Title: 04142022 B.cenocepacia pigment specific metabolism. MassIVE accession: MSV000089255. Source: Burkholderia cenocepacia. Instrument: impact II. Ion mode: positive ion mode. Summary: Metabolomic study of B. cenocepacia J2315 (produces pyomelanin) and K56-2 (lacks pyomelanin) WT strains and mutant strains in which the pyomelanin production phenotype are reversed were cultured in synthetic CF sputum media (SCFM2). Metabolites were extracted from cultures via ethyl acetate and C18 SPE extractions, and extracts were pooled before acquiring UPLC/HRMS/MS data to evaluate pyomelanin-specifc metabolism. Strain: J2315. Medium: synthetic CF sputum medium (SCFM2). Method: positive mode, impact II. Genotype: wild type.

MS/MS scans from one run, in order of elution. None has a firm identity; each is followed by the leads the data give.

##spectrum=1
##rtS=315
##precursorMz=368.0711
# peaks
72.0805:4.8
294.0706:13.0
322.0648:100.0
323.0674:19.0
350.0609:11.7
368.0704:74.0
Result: Neutral losses: H2O to 350.0609, CH2O2 to 322.0648, C2H2O3 to 294.0706. Candidate ion formulas, none certain: C18H11FN3O5+ (93% of fragment height). Top candidate: [M+H]+ of C18H10FN3O5. If C18H11FN3O5+: peaks explained: 350.0609 C18H9FN3O4+, 322.0648 C17H9FN3O3+. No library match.

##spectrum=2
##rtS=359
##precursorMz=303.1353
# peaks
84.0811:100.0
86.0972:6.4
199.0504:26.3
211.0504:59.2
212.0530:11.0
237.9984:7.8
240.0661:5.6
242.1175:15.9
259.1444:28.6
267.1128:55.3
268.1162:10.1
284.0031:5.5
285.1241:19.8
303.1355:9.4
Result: Best ion formula, uncertain: C16H19N2O4+. Estimated probability 0.56.
Peak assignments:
84.0811 C5H10N+
86.0972 C5H12N+
199.0504 C11H7N2O2+
240.0661 C14H10NO3+ (C2H9NO lost)
242.1175 C15H16NO2+ (CH3NO2 lost)
259.1444 C15H19N2O2+ (CO2 lost)
267.1128 C16H15N2O2+ (2 H2O lost)
285.1241 C16H17N2O3+ (H2O lost)
303.1355 precursor

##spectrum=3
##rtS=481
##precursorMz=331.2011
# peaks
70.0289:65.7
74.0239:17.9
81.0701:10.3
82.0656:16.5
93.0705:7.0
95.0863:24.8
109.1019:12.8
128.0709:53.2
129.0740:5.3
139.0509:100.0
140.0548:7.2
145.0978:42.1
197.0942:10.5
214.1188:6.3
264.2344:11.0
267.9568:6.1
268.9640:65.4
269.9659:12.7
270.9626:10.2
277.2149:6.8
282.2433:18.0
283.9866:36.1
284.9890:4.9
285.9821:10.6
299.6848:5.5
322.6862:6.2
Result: Fragments with one fitting formula: 109.1019 C8H13+, 95.0863 C7H11+, 93.0705 C7H9+, 82.0656 C5H8N+, 81.0701 C6H9+, 74.0239 C2H4NO2+, 70.0289 C3H4NO+. No formula scored well. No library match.

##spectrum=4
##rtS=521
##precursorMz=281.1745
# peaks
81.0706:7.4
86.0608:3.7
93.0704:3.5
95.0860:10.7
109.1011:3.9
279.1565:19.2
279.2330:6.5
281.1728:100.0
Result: Likely formula C14H26O4 ([M+Na]+, ion C14H26NaO4+).

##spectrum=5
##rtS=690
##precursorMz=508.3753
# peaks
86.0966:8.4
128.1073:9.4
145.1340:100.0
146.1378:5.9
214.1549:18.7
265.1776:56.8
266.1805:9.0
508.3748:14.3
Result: Fragments with one fitting formula: 86.0966 C5H12N+. Candidate ion formulas, none certain: C28H50N3O5+ (93% of fragment height). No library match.
